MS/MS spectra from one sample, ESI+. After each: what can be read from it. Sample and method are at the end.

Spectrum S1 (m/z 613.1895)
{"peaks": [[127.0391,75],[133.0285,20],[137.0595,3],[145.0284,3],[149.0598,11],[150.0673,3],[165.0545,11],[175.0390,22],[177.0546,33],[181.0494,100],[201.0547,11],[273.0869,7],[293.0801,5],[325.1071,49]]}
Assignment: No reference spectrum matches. Formula candidates: C29H34NaO13+ (score 0.31, explains 96%). Retention time: 296 s.

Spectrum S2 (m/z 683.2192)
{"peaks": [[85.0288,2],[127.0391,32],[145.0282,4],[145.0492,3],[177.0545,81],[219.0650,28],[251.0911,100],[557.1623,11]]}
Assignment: Ion formula probably C31H39O17+. Another ion of the same compound would help confirm this. (p = 0.70). Retention time: 297 s.
Annotated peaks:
  m/z 145.0282 C9H5O2+
  m/z 177.0545 C10H9O3+
  m/z 219.0650 C12H11O4+
  m/z 251.0911 C13H15O5+

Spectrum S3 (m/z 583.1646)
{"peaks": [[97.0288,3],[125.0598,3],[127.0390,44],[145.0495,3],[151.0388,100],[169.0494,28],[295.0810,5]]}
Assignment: Ion formula probably C26H31O15+. Class: Tannins. (p = 0.83). Retention time: 302 s.
Annotated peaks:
  m/z 151.0388 C8H7O3+
  m/z 169.0494 C8H9O4+
  m/z 295.0810 C14H15O7+

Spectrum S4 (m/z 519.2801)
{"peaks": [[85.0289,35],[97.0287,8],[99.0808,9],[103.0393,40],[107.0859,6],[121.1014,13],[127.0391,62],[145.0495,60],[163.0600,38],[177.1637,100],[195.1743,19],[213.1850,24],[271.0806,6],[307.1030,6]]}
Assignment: C25H43O11+; most likely C25H42O11 as [M+H]+. No structure assigned. (p = 0.77). Retention time: 303 s.
Annotated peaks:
  m/z 85.0289 C4H5O2+
  m/z 97.0287 C5H5O2+
  m/z 99.0808 C6H11O+
  m/z 103.0393 C4H7O3+
  m/z 107.0859 C8H11+
  m/z 121.1014 C9H13+
  m/z 145.0495 C6H9O4+
  m/z 163.0600 C6H11O5+
  m/z 177.1637 C13H21+
  m/z 195.1743 C13H23O+
  m/z 213.1850 C13H25O2+
  m/z 271.0806 C12H15O7+
  m/z 307.1030 C12H19O9+

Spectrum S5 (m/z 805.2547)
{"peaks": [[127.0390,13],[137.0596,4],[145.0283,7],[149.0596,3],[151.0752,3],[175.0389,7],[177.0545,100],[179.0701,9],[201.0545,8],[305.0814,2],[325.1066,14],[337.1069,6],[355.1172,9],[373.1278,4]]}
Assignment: Ion formula probably C38H45O19+. (p = 0.84). Retention time: 307 s.
Annotated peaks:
  m/z 145.0283 C9H5O2+
  m/z 175.0389 C10H7O3+
  m/z 177.0545 C10H9O3+
  m/z 179.0701 C10H11O3+
  m/z 201.0545 C12H9O3+
  m/z 325.1066 C19H17O5+
  m/z 337.1069 C20H17O5+
  m/z 355.1172 C20H19O6+

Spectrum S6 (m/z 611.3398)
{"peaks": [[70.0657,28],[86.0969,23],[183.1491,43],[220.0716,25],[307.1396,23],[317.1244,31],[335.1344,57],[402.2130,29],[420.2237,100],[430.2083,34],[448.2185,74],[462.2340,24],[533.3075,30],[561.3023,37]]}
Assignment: Ion formula probably C28H47N6O9+. Another ion of the same compound would help confirm this. (p = 0.75). Retention time: 314 s.
Annotated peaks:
  m/z 70.0657 C4H8N+
  m/z 86.0969 C5H12N+
  m/z 183.1491 C10H19N2O+
  m/z 220.0716 C10H10N3O3+
  m/z 317.1244 C15H17N4O4+
  m/z 430.2083 C20H32NO9+
  m/z 448.2185 C21H30N5O6+
  m/z 462.2340 C22H32N5O6+
  m/z 533.3075 C26H41N6O6+ (loss of C2H6O3)
  m/z 561.3023 C27H41N6O7+ (loss of CH6O2)

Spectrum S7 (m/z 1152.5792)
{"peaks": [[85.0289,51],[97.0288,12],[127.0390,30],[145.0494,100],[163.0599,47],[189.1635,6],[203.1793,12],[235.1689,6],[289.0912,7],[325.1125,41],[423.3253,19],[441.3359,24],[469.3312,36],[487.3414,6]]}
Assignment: C54H90NO25+; most likely C54H86O25 as [M+NH4]+. No structure assigned. (p = 0.99). Retention time: 329 s.
Annotated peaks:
  m/z 85.0289 C4H5O2+
  m/z 97.0288 C5H5O2+
  m/z 145.0494 C6H9O4+
  m/z 163.0599 C6H11O5+
  m/z 189.1635 C14H21+
  m/z 203.1793 C15H23+
  m/z 235.1689 C15H23O2+
  m/z 289.0912 C12H17O8+
  m/z 325.1125 C12H21O10+
  m/z 423.3253 C29H43O2+
  m/z 441.3359 C29H45O3+
  m/z 469.3312 C30H45O4+
  m/z 487.3414 C30H47O5+
Structure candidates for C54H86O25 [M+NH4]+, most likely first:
  CC1(C)CCC2(C(=O)OC3OC(COC4OC(CO)C(O)C(O)C4O)C(O)C(O)C3OC3OC(CO)C(O)C(O)C3O)CCC3(C)C(=CCC4C5(C)CCC(O)C(C)(C(=O)OC6OC(CO)C(O)C(O)C6O)C5CCC43C)C2C1: 0.11
  Glanduloside A, CC1(C)CCC2(C(=O)OC3OC(COC4OC(CO)C(O)C(O)C4O)C(O)C(OC4OC(CO)C(O)C(O)C4O)C3O)CCC3(C)C(=CCC4C5(C)CCC(O)C(C)(C(=O)OC6OC(CO)C(O)C(O)C6O)C5CCC43C)C2C1: 0.10
  CC1(C)CCC2(C(=O)OC3OC(COC4OC(CO)C(O)C(O)C4OC4OC(CO)C(O)C(O)C4O)C(O)C(O)C3O)CCC3(C)C(=CCC4C5(C)CCC(OC6OC(CO)C(O)C(O)C6O)C(C)(C(=O)O)C5CCC43C)C2C1: 0.09
  vaccaroid A, CC1(C)CCC2(C(=O)OC3OC(COC4OC(CO)C(O)C(O)C4OC4OC(CO)C(O)C(O)C4O)C(O)C(OC4OC(CO)C(O)C(O)C4O)C3O)CCC3(C)C(=CCC4C5(C)CCC(O)C(C)(C(=O)O)C5CCC43C)C2C1: 0.03
  something else: 0.67

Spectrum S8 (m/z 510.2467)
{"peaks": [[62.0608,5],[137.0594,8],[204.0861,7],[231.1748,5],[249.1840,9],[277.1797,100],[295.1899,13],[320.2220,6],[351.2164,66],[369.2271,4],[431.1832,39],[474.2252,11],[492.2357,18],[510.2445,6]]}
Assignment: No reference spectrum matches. No confident formula. Precursor loses H2O to 492.2357, 2 H2O to 474.2252. Retention time: 335 s.

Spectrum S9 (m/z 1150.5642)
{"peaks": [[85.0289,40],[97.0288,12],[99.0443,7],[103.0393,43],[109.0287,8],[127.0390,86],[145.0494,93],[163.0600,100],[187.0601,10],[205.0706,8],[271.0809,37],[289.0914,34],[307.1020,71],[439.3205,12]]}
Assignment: Tentatively CC1(C)CCC2(C(=O)OC3OC(COC4OC(COC(=O)CC(C)(O)CC(=O)O)C(O)C(O)C4O)C(O)C(OC4OC(CO)C(O)C(O)C4O)C3O)C(O)CC3(C)C(=CCC4C5(C)CCC(O)C(C)(C(=O)O)C5CCC43C)C2C1 or a related isomer (C54H84O25, [M+NH4]+). (p = 0.50). Retention time: 344 s.
Annotated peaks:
  m/z 85.0289 C4H5O2+
  m/z 97.0288 C5H5O2+
  m/z 99.0443 C5H7O2+
  m/z 103.0393 C4H7O3+
  m/z 109.0287 C6H5O2+
  m/z 145.0494 C6H9O4+
  m/z 163.0600 C6H11O5+
  m/z 187.0601 C8H11O5+
  m/z 205.0706 C8H13O6+
  m/z 271.0809 C12H15O7+
  m/z 289.0914 C12H17O8+
  m/z 307.1020 C12H19O9+
  m/z 439.3205 C29H43O3+

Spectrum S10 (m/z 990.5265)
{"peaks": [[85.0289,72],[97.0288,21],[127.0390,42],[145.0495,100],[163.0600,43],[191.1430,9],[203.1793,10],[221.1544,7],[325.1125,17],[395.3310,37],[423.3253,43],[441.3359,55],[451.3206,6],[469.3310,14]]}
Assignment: Tentatively CC1(C)CCC2(C(=O)OC3OC(COC4OC(CO)C(O)C(O)C4O)C(O)C(O)C3O)CCC3(C)C(=CCC4C5(C)CCC(OC6OC(CO)C(O)C(O)C6O)C(C)(C(=O)O)C5CCC43C)C2C1 or a related isomer (C48H76O20, [M+NH4]+). (p = 0.52). Retention time: 353 s.
Annotated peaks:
  m/z 85.0289 C4H5O2+
  m/z 97.0288 C5H5O2+
  m/z 145.0495 C6H9O4+
  m/z 163.0600 C6H11O5+
  m/z 191.1430 C13H19O+
  m/z 203.1793 C15H23+
  m/z 221.1544 C14H21O2+
  m/z 325.1125 C12H21O10+
  m/z 395.3310 C28H43O+
  m/z 423.3253 C29H43O2+
  m/z 441.3359 C29H45O3+
  m/z 451.3206 C30H43O3+
  m/z 469.3310 C30H45O4+
Structure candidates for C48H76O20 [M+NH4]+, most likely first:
  CC1(C)CCC2(C(=O)OC3OC(COC4OC(CO)C(O)C(O)C4O)C(O)C(O)C3O)CCC3(C)C(=CCC4C5(C)CCC(OC6OC(CO)C(O)C(O)C6O)C(C)(C(=O)O)C5CCC43C)C2C1: 0.09
  CC1(C)CCC2(C(=O)OC3OC(COC4OC(CO)C(O)C(O)C4O)C(O)C(OC4OC(CO)C(O)C(O)C4O)C3O)CCC3(C)C(=CCC4C5(C)CCC(O)C(C)(C(=O)O)C5CCC43C)C2C1: 0.08
  something else: 0.83

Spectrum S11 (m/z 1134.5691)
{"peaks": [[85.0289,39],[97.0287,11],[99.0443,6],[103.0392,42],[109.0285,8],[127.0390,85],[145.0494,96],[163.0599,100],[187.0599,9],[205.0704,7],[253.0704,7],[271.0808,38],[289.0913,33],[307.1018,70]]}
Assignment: Tentatively CC1(C)CCC2(C(=O)OC3OC(COC4OC(CO)C(O)C(O)C4O)C(O)C(OC4OC(COC(=O)CC(C)(O)CC(=O)O)C(O)C(O)C4O)C3O)CCC3(C)C(=CCC4C5(C)CCC(O)C(C)(C(=O)O)C5CCC43C)C2C1 or a related isomer (C54H84O24, [M+NH4]+). (p = 0.52). Retention time: 359 s.
Annotated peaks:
  m/z 85.0289 C4H5O2+
  m/z 97.0287 C5H5O2+
  m/z 99.0443 C5H7O2+
  m/z 103.0392 C4H7O3+
  m/z 109.0285 C6H5O2+
  m/z 145.0494 C6H9O4+
  m/z 163.0599 C6H11O5+
  m/z 187.0599 C8H11O5+
  m/z 205.0704 C8H13O6+
  m/z 253.0704 C12H13O6+
  m/z 271.0808 C12H15O7+
  m/z 289.0913 C12H17O8+
  m/z 307.1018 C12H19O9+
Structure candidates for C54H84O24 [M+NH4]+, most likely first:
  CC1(C)CCC2(C(=O)OC3OC(COC4OC(CO)C(O)C(O)C4O)C(O)C(OC4OC(COC(=O)CC(C)(O)CC(=O)O)C(O)C(O)C4O)C3O)CCC3(C)C(=CCC4C5(C)CCC(O)C(C)(C(=O)O)C5CCC43C)C2C1: 0.17
  CC1(C)CCC2(C(=O)OC3OC(COC4OC(COC(=O)CC(C)(O)CC(=O)O)C(O)C(O)C4O)C(O)C(OC4OC(CO)C(O)C(O)C4O)C3O)CCC3(C)C(=CCC4C5(C)CCC(O)C(C)(C(=O)O)C5CCC43C)C2C1: 0.06
  CC1(C)CCC2(C(=O)OC3OC(COC4OC(COC(=O)CC(C)(O)CC(=O)O)C(O)C(O)C4O)C(O)C(O)C3O)CCC3(C)C(=CCC4C5(C)CCC(OC6OC(CO)C(O)C(O)C6O)C(C)(C(=O)O)C5CCC43C)C2C1: 0.04
  something else: 0.73

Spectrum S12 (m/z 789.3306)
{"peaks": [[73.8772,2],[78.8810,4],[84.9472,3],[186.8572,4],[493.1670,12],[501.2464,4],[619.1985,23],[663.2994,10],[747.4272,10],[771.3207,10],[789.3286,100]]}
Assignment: Ion formula probably C38H54NaO16+. (p = 0.66). Retention time: 372 s.
Annotated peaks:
  m/z 493.1670 C22H30NaO11+
  m/z 501.2464 C26H38NaO8+
  m/z 619.1985 C28H36NaO14+
  m/z 771.3207 C38H52NaO15+ (loss of H2O)
  m/z 789.3286 C38H54NaO16+ precursor

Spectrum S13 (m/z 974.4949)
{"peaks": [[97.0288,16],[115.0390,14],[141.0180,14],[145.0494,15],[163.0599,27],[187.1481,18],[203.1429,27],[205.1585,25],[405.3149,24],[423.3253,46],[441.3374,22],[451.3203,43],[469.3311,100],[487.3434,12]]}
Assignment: Likely Celosin H, CC1(C)CCC2(C(=O)OC3OC(CO)C(O)C(O)C3O)CCC3(C)C(=CCC4C5(C)CC(O)C(OC6OC(C(=O)O)C(O)C(OC7OCC(O)C(O)C7O)C6O)C(C)(C=O)C5CCC43C)C2C1 or a close isomer (C47H72O20, [M+NH4]+). Class: Prenol lipids. (p = 0.77). Retention time: 374 s.
Annotated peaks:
  m/z 97.0288 C5H5O2+
  m/z 115.0390 C5H7O3+
  m/z 141.0180 C6H5O4+
  m/z 145.0494 C6H9O4+
  m/z 163.0599 C6H11O5+
  m/z 187.1481 C14H19+
  m/z 203.1429 C14H19O+
  m/z 205.1585 C14H21O+
  m/z 405.3149 C29H41O+
  m/z 423.3253 C29H43O2+
  m/z 441.3374 C29H45O3+
  m/z 451.3203 C30H43O3+
  m/z 469.3311 C30H45O4+
  m/z 487.3434 C30H47O5+
Structure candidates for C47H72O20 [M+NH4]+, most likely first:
  CC1(C)CCC2(C(=O)O)C(O)CC3(C)C(=CCC4C5(C)CCC(OC6OC(C(=O)O)C(O)C(OC7OCC(O)C(O)C7O)C6OC6OC(CO)C(O)C(O)C6O)C(C)(C=O)C5CCC43C)C2C1: 0.07
  Celosin H, CC1(C)CCC2(C(=O)OC3OC(CO)C(O)C(O)C3O)CCC3(C)C(=CCC4C5(C)CC(O)C(OC6OC(C(=O)O)C(O)C(OC7OCC(O)C(O)C7O)C6O)C(C)(C=O)C5CCC43C)C2C1: 0.06
  something else: 0.87

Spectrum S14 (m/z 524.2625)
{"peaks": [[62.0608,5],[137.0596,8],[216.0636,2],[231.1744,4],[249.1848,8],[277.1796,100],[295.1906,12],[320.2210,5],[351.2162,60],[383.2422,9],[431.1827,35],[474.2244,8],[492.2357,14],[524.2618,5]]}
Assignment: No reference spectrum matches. Formula candidates: C23H43NO10P+ (score 0.19, explains 96%). Precursor loses CH4O to 492.2357. Retention time: 375 s.

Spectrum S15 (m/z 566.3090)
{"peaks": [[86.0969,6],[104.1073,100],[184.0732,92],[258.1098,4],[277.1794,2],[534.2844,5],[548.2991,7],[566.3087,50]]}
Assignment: Ion formula probably C26H49NO10P+. (p = 0.63). Retention time: 377 s.
Annotated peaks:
  m/z 86.0969 C5H12N+
  m/z 104.1073 C5H14NO+
  m/z 184.0732 C5H15NO4P+
  m/z 534.2844 C25H45NO9P+ (loss of CH4O)
  m/z 548.2991 C26H47NO9P+ (loss of H2O)
  m/z 566.3087 C26H49NO10P+ precursor

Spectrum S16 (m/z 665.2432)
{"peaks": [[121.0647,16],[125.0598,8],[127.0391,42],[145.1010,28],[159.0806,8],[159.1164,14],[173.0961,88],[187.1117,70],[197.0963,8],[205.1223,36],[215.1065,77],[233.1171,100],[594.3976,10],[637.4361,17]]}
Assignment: Ion formula probably C30H42NaO15+. This scan alone may not settle the call. (p = 0.53). Retention time: 388 s.
Annotated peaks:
  m/z 121.0647 C8H9O+
  m/z 125.0598 C7H9O2+
  m/z 145.1010 C11H13+
  m/z 159.0806 C11H11O+
  m/z 159.1164 C12H15+
  m/z 173.0961 C12H13O+
  m/z 187.1117 C13H15O+
  m/z 197.0963 C14H13O+
  m/z 205.1223 C13H17O2+
  m/z 215.1065 C14H15O2+
  m/z 233.1171 C14H17O3+

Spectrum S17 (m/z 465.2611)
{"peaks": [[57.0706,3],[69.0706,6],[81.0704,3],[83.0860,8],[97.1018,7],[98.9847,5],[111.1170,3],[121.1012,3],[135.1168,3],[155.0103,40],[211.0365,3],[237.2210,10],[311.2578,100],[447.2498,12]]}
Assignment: Tentatively the lipid LPG 16:1 (C22H43O9P, [M+H-H2O]+). (p = 0.61). Retention time: 389 s.
Annotated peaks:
  m/z 69.0706 C5H9+
  m/z 83.0860 C6H11+
  m/z 97.1018 C7H13+
  m/z 98.9847 H4O4P+
  m/z 155.0103 C3H8O5P+
  m/z 237.2210 C16H29O+
  m/z 311.2578 C19H35O3+
  m/z 447.2498 C22H40O7P+ (loss of H2O)

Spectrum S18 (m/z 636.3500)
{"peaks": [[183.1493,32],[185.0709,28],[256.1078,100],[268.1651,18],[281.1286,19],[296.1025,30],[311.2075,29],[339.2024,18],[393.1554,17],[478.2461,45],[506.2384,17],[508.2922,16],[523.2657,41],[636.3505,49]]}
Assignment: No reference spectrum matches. No confident formula. Retention time: 393 s.

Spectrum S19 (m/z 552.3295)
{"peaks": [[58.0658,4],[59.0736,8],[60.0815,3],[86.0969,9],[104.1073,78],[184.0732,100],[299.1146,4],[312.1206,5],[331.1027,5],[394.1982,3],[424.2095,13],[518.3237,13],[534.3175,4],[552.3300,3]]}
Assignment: Tentatively the lipid LPC 18:2;O2 (C26H50NO9P, [M+H]+). (p = 0.87). Retention time: 426 s.
Annotated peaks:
  m/z 86.0969 C5H12N+
  m/z 104.1073 C5H14NO+
  m/z 184.0732 C5H15NO4P+
  m/z 312.1206 C11H23NO7P+
  m/z 424.2095 C18H35NO8P+
  m/z 534.3175 C26H49NO8P+ (loss of H2O)
  m/z 552.3300 C26H51NO9P+ precursor

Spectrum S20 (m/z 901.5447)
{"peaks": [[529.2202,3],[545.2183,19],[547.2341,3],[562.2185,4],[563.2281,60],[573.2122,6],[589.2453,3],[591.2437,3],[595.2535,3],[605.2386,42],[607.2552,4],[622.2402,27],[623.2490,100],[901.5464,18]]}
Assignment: Ion formula probably C55H73N4O7+. (p = 0.64). Retention time: 460 s.
Annotated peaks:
  m/z 545.2183 C33H29N4O4+
  m/z 563.2281 C33H31N4O5+
  m/z 573.2122 C34H29N4O5+
  m/z 605.2386 C35H33N4O6+
  m/z 623.2490 C35H35N4O7+
  m/z 901.5464 C55H73N4O7+ precursor
Structure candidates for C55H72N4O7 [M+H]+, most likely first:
  C=CC1=C(C)C2=NC1=CC1=NC(=C(CC)C1=CO)C=c1[nH]c3c(c1C)C(=O)C(O)(C(=O)OC)C=3C1=NC(=C2)C(C)C1CCC(=O)OCC=C(C)CCCC(C)CCCC(C)CCCC(C)C: 0.50
  something else: 0.50

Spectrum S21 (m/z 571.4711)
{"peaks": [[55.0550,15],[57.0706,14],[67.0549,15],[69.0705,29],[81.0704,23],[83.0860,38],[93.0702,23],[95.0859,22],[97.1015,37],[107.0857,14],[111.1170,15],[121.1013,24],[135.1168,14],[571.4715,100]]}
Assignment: Ion formula probably C37H63O4+. Retention time: 464 s.
Annotated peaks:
  m/z 55.0550 C4H7+
  m/z 57.0706 C4H9+
  m/z 67.0549 C5H7+
  m/z 69.0705 C5H9+
  m/z 81.0704 C6H9+
  m/z 83.0860 C6H11+
  m/z 93.0702 C7H9+
  m/z 95.0859 C7H11+
  m/z 97.1015 C7H13+
  m/z 107.0857 C8H11+
  m/z 111.1170 C8H15+
  m/z 121.1013 C9H13+
  m/z 135.1168 C10H15+
  m/z 571.4715 C37H63O4+ precursor

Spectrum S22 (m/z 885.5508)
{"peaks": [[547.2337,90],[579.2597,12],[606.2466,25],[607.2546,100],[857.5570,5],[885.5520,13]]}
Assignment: Tentatively Pheophytin-b, C=Cc1c(C)c2cc3nc(c4c5[nH]c(cc6nc(cc1[nH]2)C(C=O)=C6CC)c(C)c5C(=O)C4C(=O)OC)C(CCC(=O)OCC=C(C)CCCC(C)CCCC(C)CCCC(C)C)C3C or a related isomer (C55H72N4O6, [M+H]+). (p = 0.67). Retention time: 468 s.
Annotated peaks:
  m/z 547.2337 C33H31N4O4+
  m/z 579.2597 C34H35N4O5+
  m/z 606.2466 C35H34N4O6+•
  m/z 607.2546 C35H35N4O6+
  m/z 857.5570 C54H73N4O5+ (loss of CO)
  m/z 885.5520 C55H73N4O6+ precursor
Structure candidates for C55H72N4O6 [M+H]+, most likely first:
  Pheophytin-b, C=Cc1c(C)c2cc3nc(c4c5[nH]c(cc6nc(cc1[nH]2)C(C=O)=C6CC)c(C)c5C(=O)C4C(=O)OC)C(CCC(=O)OCC=C(C)CCCC(C)CCCC(C)CCCC(C)C)C3C: 0.67
  something else: 0.33

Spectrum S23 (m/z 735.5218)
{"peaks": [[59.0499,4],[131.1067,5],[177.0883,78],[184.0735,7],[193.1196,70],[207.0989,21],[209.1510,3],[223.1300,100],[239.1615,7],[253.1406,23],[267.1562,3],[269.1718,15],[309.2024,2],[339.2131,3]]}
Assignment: Ion formula probably C37H76NaO12+. Another ion of the same compound would help confirm this. (p = 0.53). Retention time: 478 s.
Annotated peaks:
  m/z 59.0499 C3H7O+
  m/z 131.1067 C7H15O2+
  m/z 239.1615 C12H24NaO3+
  m/z 269.1718 C13H26NaO4+

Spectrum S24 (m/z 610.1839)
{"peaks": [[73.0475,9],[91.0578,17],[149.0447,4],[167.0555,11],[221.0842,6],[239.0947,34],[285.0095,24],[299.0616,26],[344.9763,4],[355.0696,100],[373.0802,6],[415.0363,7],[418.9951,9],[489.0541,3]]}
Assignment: Likely siloxane background ion. (p = 0.95). Retention time: 481 s.

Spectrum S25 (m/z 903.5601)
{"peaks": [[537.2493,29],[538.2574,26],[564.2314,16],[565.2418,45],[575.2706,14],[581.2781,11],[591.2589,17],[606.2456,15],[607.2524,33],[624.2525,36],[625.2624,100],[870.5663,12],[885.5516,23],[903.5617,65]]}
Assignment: Ion formula probably C55H75N4O7+. Retention time: 481 s.

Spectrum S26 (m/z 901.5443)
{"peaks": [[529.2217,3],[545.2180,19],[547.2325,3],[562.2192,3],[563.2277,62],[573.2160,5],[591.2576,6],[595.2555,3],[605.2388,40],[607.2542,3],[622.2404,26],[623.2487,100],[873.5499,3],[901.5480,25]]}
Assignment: Ion formula probably C55H73N4O7+. (p = 0.64). Retention time: 489 s.
Annotated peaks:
  m/z 545.2180 C33H29N4O4+
  m/z 563.2277 C33H31N4O5+
  m/z 605.2388 C35H33N4O6+
  m/z 622.2404 C35H34N4O7+•
  m/z 623.2487 C35H35N4O7+
  m/z 901.5480 C55H73N4O7+ precursor
Structure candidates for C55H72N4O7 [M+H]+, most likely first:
  C=CC1=C(C)C2=NC1=CC1=NC(=C(CC)C1=CO)C=c1[nH]c3c(c1C)C(=O)C(O)(C(=O)OC)C=3C1=NC(=C2)C(C)C1CCC(=O)OCC=C(C)CCCC(C)CCCC(C)CCCC(C)C: 0.50
  something else: 0.50

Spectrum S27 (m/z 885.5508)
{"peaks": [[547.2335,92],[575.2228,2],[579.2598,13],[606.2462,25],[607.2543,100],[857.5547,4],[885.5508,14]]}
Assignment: Tentatively Pheophytin-b, C=Cc1c(C)c2cc3nc(c4c5[nH]c(cc6nc(cc1[nH]2)C(C=O)=C6CC)c(C)c5C(=O)C4C(=O)OC)C(CCC(=O)OCC=C(C)CCCC(C)CCCC(C)CCCC(C)C)C3C or a related isomer (C55H72N4O6, [M+H]+). (p = 0.67). Retention time: 489 s.
Annotated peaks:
  m/z 547.2335 C33H31N4O4+
  m/z 579.2598 C34H35N4O5+
  m/z 606.2462 C35H34N4O6+•
  m/z 607.2543 C35H35N4O6+
  m/z 885.5508 C55H73N4O6+ precursor
Structure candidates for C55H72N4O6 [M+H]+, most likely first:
  Pheophytin-b, C=Cc1c(C)c2cc3nc(c4c5[nH]c(cc6nc(cc1[nH]2)C(C=O)=C6CC)c(C)c5C(=O)C4C(=O)OC)C(CCC(=O)OCC=C(C)CCCC(C)CCCC(C)CCCC(C)C)C3C: 0.67
  something else: 0.33

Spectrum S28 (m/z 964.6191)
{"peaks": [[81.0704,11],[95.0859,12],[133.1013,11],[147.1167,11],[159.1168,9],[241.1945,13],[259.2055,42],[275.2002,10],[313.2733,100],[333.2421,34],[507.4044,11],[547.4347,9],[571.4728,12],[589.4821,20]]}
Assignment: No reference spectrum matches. No confident formula. Fragments with one fitting formula: 159.1168 C12H15+, 147.1167 C11H15+, 133.1013 C10H13+, 95.0859 C7H11+, 81.0704 C6H9+. Retention time: 492 s.

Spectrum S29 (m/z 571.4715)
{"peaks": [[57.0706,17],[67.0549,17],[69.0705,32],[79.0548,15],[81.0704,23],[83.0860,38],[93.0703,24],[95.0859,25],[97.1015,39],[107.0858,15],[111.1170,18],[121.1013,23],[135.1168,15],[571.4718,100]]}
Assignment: Ion formula probably C37H63O4+. Retention time: 507 s.
Annotated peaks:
  m/z 57.0706 C4H9+
  m/z 67.0549 C5H7+
  m/z 69.0705 C5H9+
  m/z 79.0548 C6H7+
  m/z 81.0704 C6H9+
  m/z 83.0860 C6H11+
  m/z 93.0703 C7H9+
  m/z 95.0859 C7H11+
  m/z 97.1015 C7H13+
  m/z 107.0858 C8H11+
  m/z 111.1170 C8H15+
  m/z 121.1013 C9H13+
  m/z 135.1168 C10H15+
  m/z 571.4718 C37H63O4+ precursor

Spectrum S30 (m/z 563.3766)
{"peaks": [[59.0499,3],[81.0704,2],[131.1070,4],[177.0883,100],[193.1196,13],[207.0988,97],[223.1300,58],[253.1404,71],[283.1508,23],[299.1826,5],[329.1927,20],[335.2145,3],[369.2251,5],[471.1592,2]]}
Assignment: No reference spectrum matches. Formula candidates: C27H56NaO10+ (score 0.37, explains 81%). Retention time: 510 s.

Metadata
Source: Saponaria officinalis
Acquired on: Orbitrap Fusion
Sample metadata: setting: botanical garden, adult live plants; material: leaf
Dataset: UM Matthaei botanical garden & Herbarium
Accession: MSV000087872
